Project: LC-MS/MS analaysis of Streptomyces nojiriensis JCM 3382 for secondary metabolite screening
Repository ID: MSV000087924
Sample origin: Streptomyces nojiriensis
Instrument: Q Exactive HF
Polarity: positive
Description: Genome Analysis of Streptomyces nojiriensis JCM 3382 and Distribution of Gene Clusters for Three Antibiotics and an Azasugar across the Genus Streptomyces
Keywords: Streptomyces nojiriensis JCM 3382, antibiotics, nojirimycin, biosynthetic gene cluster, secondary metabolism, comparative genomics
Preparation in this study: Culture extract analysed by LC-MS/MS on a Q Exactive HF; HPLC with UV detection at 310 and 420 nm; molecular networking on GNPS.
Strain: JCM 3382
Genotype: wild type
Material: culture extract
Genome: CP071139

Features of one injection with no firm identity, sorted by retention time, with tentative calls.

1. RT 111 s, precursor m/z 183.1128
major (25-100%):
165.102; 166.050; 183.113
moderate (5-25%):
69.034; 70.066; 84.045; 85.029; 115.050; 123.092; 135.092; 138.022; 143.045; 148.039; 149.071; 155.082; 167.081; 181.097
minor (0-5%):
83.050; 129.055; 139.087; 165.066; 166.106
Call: C9H15N2O2+; most likely C9H14N2O2 as [M+H]+. No structure assigned.
Peak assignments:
  m/z 183.113 precursor
  m/z 167.081 C8H11N2O2+ loss of CH4
  m/z 165.102 C9H13N2O+ loss of H2O
  m/z 155.082 C7H11N2O2+ loss of C2H4
  m/z 149.071 C8H9N2O+ loss of CH6O
  m/z 139.087 C7H11N2O+ loss of C2H4O
  m/z 135.092 C8H11N2+ loss of CH4O2
  m/z 123.092 C7H11N2+ loss of C2H4O2
  m/z 115.050 C4H7N2O2+ loss of C5H8
  m/z 85.029 C4H5O2+ loss of C5H10N2
  m/z 84.045 C4H6NO+ loss of C5H9NO
  m/z 83.050 C5H7O+ loss of C4H8N2O
  m/z 70.066 C4H8N+ loss of C5H7NO2
  m/z 69.034 C4H5O+ loss of C5H10N2O

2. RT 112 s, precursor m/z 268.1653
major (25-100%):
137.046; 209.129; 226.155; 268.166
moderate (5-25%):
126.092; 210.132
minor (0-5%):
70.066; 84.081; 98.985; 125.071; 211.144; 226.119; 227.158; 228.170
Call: C13H22N3O3+; most likely C13H21N3O3 as [M+H]+. No structure assigned.
Peak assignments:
  m/z 268.166 precursor
  m/z 226.155 C11H20N3O2+ loss of C2H2O
  m/z 211.144 C11H19N2O2+ loss of C2H3NO
  m/z 209.129 C11H17N2O2+ loss of C2H5NO
  m/z 126.092 C7H12NO+ loss of C6H10N2O2

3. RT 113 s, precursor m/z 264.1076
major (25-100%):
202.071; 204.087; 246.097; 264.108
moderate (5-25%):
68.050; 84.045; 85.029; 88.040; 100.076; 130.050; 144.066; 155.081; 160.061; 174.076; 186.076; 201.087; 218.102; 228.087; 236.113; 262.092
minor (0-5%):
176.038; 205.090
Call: C10H18NO7+; most likely C10H17NO7 as [M+H]+. No structure assigned.
Peak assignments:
  m/z 264.108 precursor
  m/z 236.113 C9H18NO6+ loss of CO
  m/z 228.087 C10H14NO5+ loss of 2 H2O
  m/z 204.087 C8H14NO5+ loss of C2H4O2
  m/z 202.071 C8H12NO5+ loss of C2H6O2
  m/z 186.076 C8H12NO4+ loss of C2H6O3
  m/z 174.076 C7H12NO4+ loss of C3H6O3
  m/z 160.061 C6H10NO4+ loss of C4H8O3
  m/z 144.066 C6H10NO3+ loss of C4H8O4
  m/z 130.050 C5H8NO3+ loss of C5H10O4
  m/z 100.076 C5H10NO+ loss of C5H8O6
  m/z 88.040 C3H6NO2+ loss of C7H12O5
  m/z 85.029 C4H5O2+ loss of C6H13NO5
  m/z 84.045 C4H6NO+ loss of C6H12O6
  m/z 68.050 C4H6N+ loss of C6H12O7

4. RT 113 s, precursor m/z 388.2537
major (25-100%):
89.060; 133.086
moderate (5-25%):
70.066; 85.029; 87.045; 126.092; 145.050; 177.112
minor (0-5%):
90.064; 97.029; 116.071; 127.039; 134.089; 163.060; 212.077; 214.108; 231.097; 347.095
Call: [M+NH4]+ of C16H34O9, probably Octaethylene glycol, OCCOCCOCCOCCOCCOCCOCCOCCO. Likely class: Organooxygen compounds.
Peak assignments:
  m/z 177.112 C8H17O4+
  m/z 145.050 C6H9O4+
  m/z 133.086 C6H13O3+
  m/z 127.039 C6H7O3+
  m/z 89.060 C4H9O2+
  m/z 87.045 C4H7O2+
  m/z 85.029 C4H5O2+
Ranked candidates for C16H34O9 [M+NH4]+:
  87% Octaethylene glycol, OCCOCCOCCOCCOCCOCCOCCOCCO
  13% none of these

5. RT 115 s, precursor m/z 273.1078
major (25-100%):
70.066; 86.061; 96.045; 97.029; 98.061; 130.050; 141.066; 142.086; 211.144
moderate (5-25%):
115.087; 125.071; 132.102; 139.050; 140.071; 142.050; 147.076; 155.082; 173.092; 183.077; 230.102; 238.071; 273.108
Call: Tentative composition C11H17N2O6+.
Peak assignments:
  m/z 273.108 precursor
  m/z 238.071 C11H12NO5+ loss of H2O + NH3
  m/z 183.077 C8H11N2O3+ loss of C3H6O3
  m/z 173.092 C7H13N2O3+ loss of C4H4O3
  m/z 155.082 C7H11N2O2+ loss of C4H6O4
  m/z 147.076 C5H11N2O3+ loss of C6H6O3
  m/z 142.086 C7H12NO2+ loss of C4H5NO4
  m/z 142.050 C6H8NO3+ loss of C5H9NO3
  m/z 141.066 C6H9N2O2+ loss of C5H8O4
  m/z 140.071 C7H10NO2+ loss of C4H7NO4
  m/z 139.050 C6H7N2O2+ loss of C5H10O4
  m/z 132.102 C6H14NO2+ loss of C5H3NO4
  m/z 130.050 C5H8NO3+ loss of C6H9NO3
  m/z 125.071 C6H9N2O+ loss of C5H8O5
  m/z 115.087 C5H11N2O+ loss of C6H6O5
  m/z 98.061 C5H8NO+ loss of C6H9NO5
  m/z 97.029 C5H5O2+ loss of C6H12N2O4
  m/z 96.045 C5H6NO+ loss of C6H11NO5
  m/z 86.061 C4H8NO+ loss of C7H9NO5
  m/z 70.066 C4H8N+
Ranked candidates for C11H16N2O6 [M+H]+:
  20% CCc1cn(C2OC(CO)C(O)C2O)c(=O)[nH]c1=O
  80% none of these

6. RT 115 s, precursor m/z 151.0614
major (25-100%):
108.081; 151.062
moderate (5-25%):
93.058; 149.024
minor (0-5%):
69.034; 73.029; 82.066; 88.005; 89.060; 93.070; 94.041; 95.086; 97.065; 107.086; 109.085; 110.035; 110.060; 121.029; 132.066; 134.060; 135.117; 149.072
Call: Tentative composition C6H7N4O+. The call may need more than this one scan.

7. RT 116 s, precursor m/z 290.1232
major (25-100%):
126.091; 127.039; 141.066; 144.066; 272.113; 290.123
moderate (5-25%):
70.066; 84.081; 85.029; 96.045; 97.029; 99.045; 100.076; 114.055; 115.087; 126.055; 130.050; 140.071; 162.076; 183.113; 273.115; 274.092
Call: Neutral losses: H2O to 272.113, C6H10O4 to 144.066. Ranked ion formulas (unconfirmed): C12H20NO7+ (58% of fragment height). If right, neutral C12H19NO7, [M+H]+. Assuming C12H20NO7+: fragment formulas: 272.113 C12H18NO6+, 162.076 C6H12NO4+, 144.066 C6H10NO3+, 140.071 C7H10NO2+, 130.050 C5H8NO3+, 127.039 C6H7O3+, 126.091 C7H12NO+, 126.055 C6H8NO2+, 114.055 C5H8NO2+, 100.076 C5H10NO+, 99.045 C5H7O2+, 97.029 C5H5O2+, 96.045 C5H6NO+, 85.029 C4H5O2+, 84.081 C5H10N+, 70.066 C4H8N+. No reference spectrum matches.

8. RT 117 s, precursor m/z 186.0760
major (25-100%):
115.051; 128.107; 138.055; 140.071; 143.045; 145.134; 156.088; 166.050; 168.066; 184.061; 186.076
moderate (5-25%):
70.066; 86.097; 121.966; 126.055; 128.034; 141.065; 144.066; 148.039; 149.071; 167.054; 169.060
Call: Ion formula C8H12NO4+; adduct and structure open.

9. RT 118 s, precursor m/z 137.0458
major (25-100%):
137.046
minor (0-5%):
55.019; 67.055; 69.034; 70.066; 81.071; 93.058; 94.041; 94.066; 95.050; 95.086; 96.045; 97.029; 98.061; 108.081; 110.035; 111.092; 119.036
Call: Tentative composition C5H5N4O+. The call may need more than this one scan.

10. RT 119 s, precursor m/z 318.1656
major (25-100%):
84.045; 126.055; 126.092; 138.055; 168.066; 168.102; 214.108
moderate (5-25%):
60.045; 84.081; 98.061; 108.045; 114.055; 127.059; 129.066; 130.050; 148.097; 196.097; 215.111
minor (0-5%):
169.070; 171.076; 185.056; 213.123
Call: Tentative composition C13H24N3O6+.
Peak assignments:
  m/z 214.108 C10H16NO4+ loss of C3H8N2O2
  m/z 196.097 C10H14NO3+ loss of C3H10N2O3
  m/z 185.056 C7H9N2O4+ loss of C6H15NO2
  m/z 171.076 C7H11N2O3+ loss of C6H13NO3
  m/z 168.102 C9H14NO2+ loss of C4H10N2O4
  m/z 168.066 C8H10NO3+ loss of C5H14N2O3
  m/z 148.097 C6H14NO3+ loss of C7H10N2O3
  m/z 138.055 C7H8NO2+ loss of C6H16N2O4
  m/z 130.050 C5H8NO3+ loss of C8H16N2O3
  m/z 129.066 C5H9N2O2+ loss of C8H15NO4
  m/z 126.092 C7H12NO+ loss of C6H12N2O5
  m/z 126.055 C6H8NO2+ loss of C7H16N2O4
  m/z 114.055 C5H8NO2+
  m/z 108.045 C6H6NO+
  m/z 98.061 C5H8NO+
  m/z 84.081 C5H10N+
  m/z 84.045 C4H6NO+
  m/z 60.045 C2H6NO+

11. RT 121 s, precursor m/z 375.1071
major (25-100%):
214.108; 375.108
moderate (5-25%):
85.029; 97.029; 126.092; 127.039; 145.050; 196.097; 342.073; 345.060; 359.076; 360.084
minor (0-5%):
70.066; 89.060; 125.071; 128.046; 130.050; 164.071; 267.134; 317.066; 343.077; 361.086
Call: Low-mass fragments fit 145.050 C6H9O4+, 127.039 C6H7O3+, 126.092 C7H12NO+, 97.029 C5H5O2+, 89.060 C4H9O2+, 85.029 C4H5O2+. No confident formula. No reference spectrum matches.

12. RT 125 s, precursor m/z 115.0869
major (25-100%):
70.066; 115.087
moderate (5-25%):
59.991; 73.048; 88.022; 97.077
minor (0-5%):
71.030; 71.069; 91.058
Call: C5H11N2O+; most likely C5H10N2O as [M+H]+. No structure assigned.
Peak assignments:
  m/z 115.087 precursor
  m/z 97.077 C5H9N2+ loss of H2O
  m/z 70.066 C4H8N+ loss of CH3NO

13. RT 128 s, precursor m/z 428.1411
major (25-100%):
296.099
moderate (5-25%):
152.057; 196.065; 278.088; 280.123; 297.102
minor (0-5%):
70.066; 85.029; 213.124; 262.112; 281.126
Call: C16H22N5O9+; most likely C16H21N5O9 as [M+H]+. No structure assigned. Likely class: Purine nucleosides.
Peak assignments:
  m/z 278.088 C10H16NO8+ loss of C6H6N4O

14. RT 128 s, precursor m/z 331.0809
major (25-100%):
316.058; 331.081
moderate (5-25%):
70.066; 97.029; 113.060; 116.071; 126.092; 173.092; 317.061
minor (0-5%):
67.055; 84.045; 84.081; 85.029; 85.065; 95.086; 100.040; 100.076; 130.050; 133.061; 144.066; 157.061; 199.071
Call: Low-mass fragments fit 173.092 C7H13N2O3+, 157.061 C6H9N2O3+, 144.066 C6H10NO3+, 130.050 C5H8NO3+, 126.092 C7H12NO+, 116.071 C5H10NO2+, 113.060 C6H9O2+, 100.076 C5H10NO+, 100.040 C4H6NO2+, 97.029 C5H5O2+, 95.086 C7H11+, 85.029 C4H5O2+, 84.081 C5H10N+, 84.045 C4H6NO+. No confident formula. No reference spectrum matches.

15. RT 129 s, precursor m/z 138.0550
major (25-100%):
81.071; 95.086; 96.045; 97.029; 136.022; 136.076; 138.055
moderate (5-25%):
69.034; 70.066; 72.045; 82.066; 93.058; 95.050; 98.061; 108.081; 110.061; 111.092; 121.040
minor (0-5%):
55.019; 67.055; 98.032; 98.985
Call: Tentative composition C7H8NO2+.

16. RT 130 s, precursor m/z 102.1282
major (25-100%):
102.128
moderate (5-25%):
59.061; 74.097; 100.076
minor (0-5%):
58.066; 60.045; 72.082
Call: C6H16N+; most likely C6H15N as [M+H]+. No structure assigned.

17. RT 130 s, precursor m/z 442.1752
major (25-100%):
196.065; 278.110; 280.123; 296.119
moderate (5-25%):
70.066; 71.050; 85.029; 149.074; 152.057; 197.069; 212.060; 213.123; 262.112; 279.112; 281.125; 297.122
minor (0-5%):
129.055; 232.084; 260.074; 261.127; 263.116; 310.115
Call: Neutral losses: C6H10O4 to 296.119, C6H10O5 to 280.123, C6H12O6 to 262.112. Low-mass fragments fit 85.029 C4H5O2+. No confident formula. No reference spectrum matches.

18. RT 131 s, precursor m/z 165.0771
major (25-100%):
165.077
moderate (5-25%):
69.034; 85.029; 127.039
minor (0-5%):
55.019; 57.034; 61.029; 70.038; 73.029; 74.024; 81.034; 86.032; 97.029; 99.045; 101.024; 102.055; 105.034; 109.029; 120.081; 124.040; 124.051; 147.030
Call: Low-mass fragments fit 124.051 C5H6N3O+, 124.040 C6H6NO2+, 99.045 C5H7O2+, 97.029 C5H5O2+. No confident formula. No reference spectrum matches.

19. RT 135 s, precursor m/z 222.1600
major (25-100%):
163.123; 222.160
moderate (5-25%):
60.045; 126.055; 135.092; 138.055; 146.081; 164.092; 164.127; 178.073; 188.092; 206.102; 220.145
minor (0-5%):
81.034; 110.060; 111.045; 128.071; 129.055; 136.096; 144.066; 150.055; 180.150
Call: C12H20N3O+; most likely C12H19N3O as [M+H]+. No structure assigned.
Peak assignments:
  m/z 222.160 precursor
  m/z 180.150 C10H18N3+ loss of C2H2O
  m/z 163.123 C10H15N2+ loss of C2H5NO
  m/z 135.092 C8H11N2+ loss of C4H9NO
  m/z 81.034 C5H5O+ loss of C7H15N3
  m/z 60.045 C2H6NO+ loss of C10H14N2

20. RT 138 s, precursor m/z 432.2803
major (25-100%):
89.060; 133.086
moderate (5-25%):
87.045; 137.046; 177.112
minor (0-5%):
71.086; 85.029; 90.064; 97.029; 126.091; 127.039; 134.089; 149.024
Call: [M+NH4]+ of C18H38O10, probably Nonaethylene glycol, OCCOCCOCCOCCOCCOCCOCCOCCOCCO.
Peak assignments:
  m/z 177.112 C8H17O4+
  m/z 137.046 C4H9O5+
  m/z 133.086 C6H13O3+
  m/z 127.039 C6H7O3+
  m/z 89.060 C4H9O2+
  m/z 87.045 C4H7O2+
  m/z 85.029 C4H5O2+
Ranked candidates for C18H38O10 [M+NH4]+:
  85% Nonaethylene glycol, OCCOCCOCCOCCOCCOCCOCCOCCOCCO
  15% none of these

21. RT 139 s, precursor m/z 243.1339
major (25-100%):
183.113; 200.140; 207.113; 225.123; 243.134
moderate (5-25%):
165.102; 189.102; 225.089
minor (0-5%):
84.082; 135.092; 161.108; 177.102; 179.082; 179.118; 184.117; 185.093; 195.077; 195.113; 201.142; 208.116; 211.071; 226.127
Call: C11H19N2O4+; most likely C11H18N2O4 as [M+H]+. No structure assigned.
Peak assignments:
  m/z 243.134 precursor
  m/z 225.123 C11H17N2O3+ loss of H2O
  m/z 207.113 C11H15N2O2+ loss of 2 H2O
  m/z 195.113 C10H15N2O2+ loss of CH4O2
  m/z 195.077 C9H11N2O3+ loss of C2H8O
  m/z 189.102 C11H13N2O+ loss of 3 H2O
  m/z 185.093 C8H13N2O3+ loss of C3H6O
  m/z 183.113 C9H15N2O2+ loss of C2H4O2
  m/z 179.118 C10H15N2O+ loss of CH2O2 + H2O
  m/z 179.082 C9H11N2O2+ loss of C2H8O2
  m/z 177.102 C10H13N2O+ loss of CH6O3
  m/z 165.102 C9H13N2O+ loss of C2H6O3
  m/z 161.108 C10H13N2+ loss of CH6O4
  m/z 135.092 C8H11N2+ loss of C3H8O4
  m/z 84.082 C5H10N+ loss of C6H9NO4
Ranked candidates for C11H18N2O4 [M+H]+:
  16% CCCc1cn2c(n1)C(O)C(O)C(O)C2CO
  84% none of these

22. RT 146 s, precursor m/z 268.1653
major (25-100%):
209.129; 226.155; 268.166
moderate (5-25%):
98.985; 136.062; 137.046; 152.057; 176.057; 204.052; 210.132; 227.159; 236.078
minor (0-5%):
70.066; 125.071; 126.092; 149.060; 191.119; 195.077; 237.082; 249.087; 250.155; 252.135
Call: Neutral losses: C2H2O to 226.155. No confident formula. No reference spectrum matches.
